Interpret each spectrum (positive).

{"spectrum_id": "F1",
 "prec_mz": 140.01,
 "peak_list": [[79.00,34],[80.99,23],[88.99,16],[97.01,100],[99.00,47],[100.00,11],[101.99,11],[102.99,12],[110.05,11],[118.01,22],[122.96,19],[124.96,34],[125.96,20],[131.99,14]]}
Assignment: Ion formula probably C2H7NO4P+. A better scan would help confirm this. Observed at 32 s.

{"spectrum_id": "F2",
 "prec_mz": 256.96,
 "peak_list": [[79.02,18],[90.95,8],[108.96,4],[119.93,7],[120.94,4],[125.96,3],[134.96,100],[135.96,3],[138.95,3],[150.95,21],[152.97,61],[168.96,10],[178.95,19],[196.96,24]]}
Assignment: Reads as inorganic or metal-containing ion. Observed at 35 s.

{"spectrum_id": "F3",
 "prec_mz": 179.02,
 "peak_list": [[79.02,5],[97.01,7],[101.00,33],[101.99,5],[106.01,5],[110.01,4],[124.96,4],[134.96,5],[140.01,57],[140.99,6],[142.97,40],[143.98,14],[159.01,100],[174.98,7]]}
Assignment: Ion formula probably C4H12NaO2S2+. Another ion of the same compound would help confirm this. Observed at 39 s.

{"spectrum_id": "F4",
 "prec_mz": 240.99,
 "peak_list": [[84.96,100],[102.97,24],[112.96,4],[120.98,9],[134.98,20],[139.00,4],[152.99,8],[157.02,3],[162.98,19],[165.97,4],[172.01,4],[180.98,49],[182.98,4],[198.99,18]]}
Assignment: Reads as inorganic or metal-containing ion. Observed at 39 s.

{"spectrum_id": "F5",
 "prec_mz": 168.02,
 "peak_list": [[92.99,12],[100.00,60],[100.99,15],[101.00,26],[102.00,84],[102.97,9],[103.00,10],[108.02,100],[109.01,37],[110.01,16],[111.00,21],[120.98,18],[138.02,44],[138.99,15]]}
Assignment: Probably not a sample metabolite as such: magnesium adduct ion, MgC5H8N2OS+. Observed at 43 s.

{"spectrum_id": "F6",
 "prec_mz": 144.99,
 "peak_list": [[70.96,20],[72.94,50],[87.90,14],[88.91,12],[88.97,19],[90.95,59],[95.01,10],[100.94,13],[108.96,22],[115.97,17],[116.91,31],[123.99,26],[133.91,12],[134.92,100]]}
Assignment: Reads as inorganic or metal-containing ion. Observed at 46 s.

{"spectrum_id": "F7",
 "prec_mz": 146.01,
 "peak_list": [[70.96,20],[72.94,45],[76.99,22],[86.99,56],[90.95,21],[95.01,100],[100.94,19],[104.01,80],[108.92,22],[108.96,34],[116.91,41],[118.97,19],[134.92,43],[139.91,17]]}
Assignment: Reads as inorganic or metal-containing ion. A better scan would help confirm this. Observed at 62 s.

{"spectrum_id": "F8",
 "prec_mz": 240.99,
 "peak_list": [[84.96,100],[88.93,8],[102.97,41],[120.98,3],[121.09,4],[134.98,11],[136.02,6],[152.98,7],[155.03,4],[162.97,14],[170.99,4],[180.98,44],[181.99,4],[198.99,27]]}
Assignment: Reads as inorganic or metal-containing ion. A better scan would help confirm this. Observed at 65 s.

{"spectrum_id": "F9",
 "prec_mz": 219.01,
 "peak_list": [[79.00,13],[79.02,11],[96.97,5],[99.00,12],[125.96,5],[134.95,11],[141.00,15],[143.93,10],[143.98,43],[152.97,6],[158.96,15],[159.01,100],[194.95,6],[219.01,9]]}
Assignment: Reads as inorganic or metal-containing ion. A better scan would help confirm this. Observed at 71 s.

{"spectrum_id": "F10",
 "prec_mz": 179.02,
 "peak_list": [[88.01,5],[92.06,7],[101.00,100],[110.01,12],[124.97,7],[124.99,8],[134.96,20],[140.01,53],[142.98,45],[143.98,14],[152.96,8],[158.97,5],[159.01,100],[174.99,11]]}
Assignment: Ion formula probably C4H12NaO2S2+. A better scan would help confirm this. Observed at 83 s.

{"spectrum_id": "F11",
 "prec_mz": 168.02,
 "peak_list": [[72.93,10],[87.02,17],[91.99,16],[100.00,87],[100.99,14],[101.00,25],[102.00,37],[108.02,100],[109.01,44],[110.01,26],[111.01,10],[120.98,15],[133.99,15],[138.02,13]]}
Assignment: Probably not a sample metabolite as such: magnesium adduct ion, MgC5H8N2OS+. Observed at 85 s.

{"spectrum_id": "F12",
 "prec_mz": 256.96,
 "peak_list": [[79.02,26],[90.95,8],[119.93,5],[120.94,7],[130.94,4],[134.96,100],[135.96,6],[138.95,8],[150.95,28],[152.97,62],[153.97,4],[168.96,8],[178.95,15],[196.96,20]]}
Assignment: Reads as inorganic or metal-containing ion. Observed at 99 s.

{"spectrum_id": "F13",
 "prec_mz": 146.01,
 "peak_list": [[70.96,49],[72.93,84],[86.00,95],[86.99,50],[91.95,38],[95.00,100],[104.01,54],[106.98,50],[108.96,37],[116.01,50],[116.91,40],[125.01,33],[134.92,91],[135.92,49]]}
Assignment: Reads as inorganic or metal-containing ion. A better scan would help confirm this. Observed at 107 s.

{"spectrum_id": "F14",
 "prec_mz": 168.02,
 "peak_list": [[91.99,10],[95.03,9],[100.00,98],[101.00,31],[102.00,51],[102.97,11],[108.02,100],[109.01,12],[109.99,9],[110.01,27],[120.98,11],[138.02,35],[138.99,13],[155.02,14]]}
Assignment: Probably not a sample metabolite as such: magnesium adduct ion, MgC5H8N2OS+. Observed at 127 s.

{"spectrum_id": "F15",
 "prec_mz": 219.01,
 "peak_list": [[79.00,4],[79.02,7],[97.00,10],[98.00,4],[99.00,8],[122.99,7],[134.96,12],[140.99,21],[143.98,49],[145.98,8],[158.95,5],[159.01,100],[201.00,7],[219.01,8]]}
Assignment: Reads as inorganic or metal-containing ion. A better scan would help confirm this. Observed at 130 s.

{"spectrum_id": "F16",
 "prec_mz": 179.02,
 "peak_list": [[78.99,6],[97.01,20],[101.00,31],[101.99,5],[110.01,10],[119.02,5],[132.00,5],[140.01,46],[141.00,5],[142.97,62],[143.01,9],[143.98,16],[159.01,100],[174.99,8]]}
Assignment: The ion is C4H12NaO2S2+. Another ion of the same compound would help confirm this. Observed at 135 s.

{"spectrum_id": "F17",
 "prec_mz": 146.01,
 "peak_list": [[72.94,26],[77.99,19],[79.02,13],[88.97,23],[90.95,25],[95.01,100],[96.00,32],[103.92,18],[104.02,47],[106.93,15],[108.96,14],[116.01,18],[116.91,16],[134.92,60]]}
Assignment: Reads as inorganic or metal-containing ion. A better scan would help confirm this. Observed at 139 s.

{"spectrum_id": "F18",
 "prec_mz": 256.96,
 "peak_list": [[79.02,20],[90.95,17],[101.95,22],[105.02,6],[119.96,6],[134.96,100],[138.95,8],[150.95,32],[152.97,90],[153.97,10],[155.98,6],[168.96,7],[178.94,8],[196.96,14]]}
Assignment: Reads as inorganic or metal-containing ion. Observed at 146 s.

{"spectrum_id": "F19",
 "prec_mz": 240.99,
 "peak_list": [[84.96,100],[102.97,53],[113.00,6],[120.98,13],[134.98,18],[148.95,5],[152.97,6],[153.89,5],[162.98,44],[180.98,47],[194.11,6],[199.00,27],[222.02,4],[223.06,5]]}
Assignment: Reads as inorganic or metal-containing ion. Observed at 148 s.

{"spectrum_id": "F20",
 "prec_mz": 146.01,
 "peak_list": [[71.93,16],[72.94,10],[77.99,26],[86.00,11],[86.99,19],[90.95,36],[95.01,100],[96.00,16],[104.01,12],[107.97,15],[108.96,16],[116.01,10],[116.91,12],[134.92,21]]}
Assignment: Reads as inorganic or metal-containing ion. A better scan would help confirm this. Observed at 182 s.

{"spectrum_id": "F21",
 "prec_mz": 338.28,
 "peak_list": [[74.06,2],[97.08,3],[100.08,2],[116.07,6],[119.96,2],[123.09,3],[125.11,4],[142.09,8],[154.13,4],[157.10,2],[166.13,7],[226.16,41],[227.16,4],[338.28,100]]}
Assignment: Ion formula probably C19H36N3O2+. Observed at 184 s.

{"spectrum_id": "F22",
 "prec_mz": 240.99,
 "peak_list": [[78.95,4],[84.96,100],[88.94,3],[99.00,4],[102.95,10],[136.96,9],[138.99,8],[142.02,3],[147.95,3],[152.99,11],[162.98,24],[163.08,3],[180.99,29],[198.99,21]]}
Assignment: Reads as inorganic or metal-containing ion. Observed at 185 s.

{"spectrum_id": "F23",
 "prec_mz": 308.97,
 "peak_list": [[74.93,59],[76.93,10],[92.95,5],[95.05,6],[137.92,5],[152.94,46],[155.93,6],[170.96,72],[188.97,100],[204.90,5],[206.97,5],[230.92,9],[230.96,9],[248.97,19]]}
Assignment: Reads as inorganic or metal-containing ion. Observed at 187 s.

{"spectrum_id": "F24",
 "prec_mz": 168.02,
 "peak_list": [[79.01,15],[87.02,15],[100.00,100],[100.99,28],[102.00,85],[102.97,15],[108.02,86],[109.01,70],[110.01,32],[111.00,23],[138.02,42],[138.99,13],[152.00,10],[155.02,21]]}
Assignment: Probably not a sample metabolite as such: magnesium adduct ion, MgC5H8N2OS+. Observed at 188 s.

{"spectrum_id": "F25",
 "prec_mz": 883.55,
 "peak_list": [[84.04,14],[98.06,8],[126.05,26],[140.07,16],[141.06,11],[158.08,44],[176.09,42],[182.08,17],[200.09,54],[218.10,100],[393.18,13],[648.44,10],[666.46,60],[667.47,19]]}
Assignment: Ion formula probably C46H79N2O14+. Observed at 191 s.

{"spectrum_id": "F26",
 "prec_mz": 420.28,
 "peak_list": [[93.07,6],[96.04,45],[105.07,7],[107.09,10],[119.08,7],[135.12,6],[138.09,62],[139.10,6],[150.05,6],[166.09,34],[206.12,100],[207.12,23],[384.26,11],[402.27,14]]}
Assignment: [M+H]+ of C24H37NO5, probably Aspochalasin E, CC1=CC2C=C(C)C(C)C3C(CC(C)C)NC(=O)C23C(=O)CC(O)C(O)C(O)CC1. Class: Cytochalasans. Observed at 191 s.
Chance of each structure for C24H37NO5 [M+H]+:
Aspochalasin E, CC1=CC2C=C(C)C(C)C3C(CC(C)C)NC(=O)C23C(=O)CC(O)C(O)C(O)CC1 82%
other 18%

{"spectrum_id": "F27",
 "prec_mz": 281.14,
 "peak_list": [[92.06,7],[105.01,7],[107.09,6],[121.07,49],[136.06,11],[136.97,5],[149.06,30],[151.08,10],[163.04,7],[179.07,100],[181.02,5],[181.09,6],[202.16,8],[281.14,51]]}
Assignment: C15H21O5+; most likely C15H20O5 as [M+H]+. No structure assigned. Observed at 191 s.

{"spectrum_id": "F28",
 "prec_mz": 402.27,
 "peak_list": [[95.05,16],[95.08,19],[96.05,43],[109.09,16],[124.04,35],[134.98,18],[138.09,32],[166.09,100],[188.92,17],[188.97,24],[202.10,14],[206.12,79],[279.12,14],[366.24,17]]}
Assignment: C24H36NO4+; most likely C24H35NO4 as [M+H]+. No structure assigned. Observed at 192 s.
Chance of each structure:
Aspergillin PZ, CC1=CC2C3C(CC(=O)C24C(=O)NC(CC(C)C)C4C1C)C1OC3(C)CCC1O as [M+H]+ 23%
Aspochalasin E, CC1=CC2C=C(C)C(C)C3C(CC(C)C)NC(=O)C23C(=O)CC(O)C(O)C(O)CC1 as [M+H-H2O]+ 9%
Aspochalasin P, CC1=CC2C=C(C)C(C)C3C(CC(C)C)NC(=O)C23C(=O)CCC(=O)C(O)CC1 as [M+H]+ 5%
CC1=CC2C3C4OC(C)(CCC4O)C3CC(=O)C23C(=O)NC(CC(C)C)C3C1C as [M+H]+ 4%
other 59%

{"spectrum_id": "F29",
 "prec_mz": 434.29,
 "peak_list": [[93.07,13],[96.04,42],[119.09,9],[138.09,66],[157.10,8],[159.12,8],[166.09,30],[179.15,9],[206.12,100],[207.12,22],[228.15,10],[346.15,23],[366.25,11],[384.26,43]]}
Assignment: [M+H]+ of C25H39NO5; best candidate, uncertain: Flavichalasine F, COC1CC(=O)C23C(=O)NC(CC(C)C)C2C(C)C(C)=CC3C=C(C)CCC(O)C1O. Observed at 211 s.
Chance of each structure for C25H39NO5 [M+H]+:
Flavichalasine F, COC1CC(=O)C23C(=O)NC(CC(C)C)C2C(C)C(C)=CC3C=C(C)CCC(O)C1O 53%
aspochalasin K, COC1C(O)CCC(C)=CC2C=C(C)C(C)C3C(CC(C)C)NC(=O)C23C(=O)CC1O 16%
other 31%

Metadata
Mass spectrometer: Maxis II HD Bruker q-TOF
Run type: standard
Study: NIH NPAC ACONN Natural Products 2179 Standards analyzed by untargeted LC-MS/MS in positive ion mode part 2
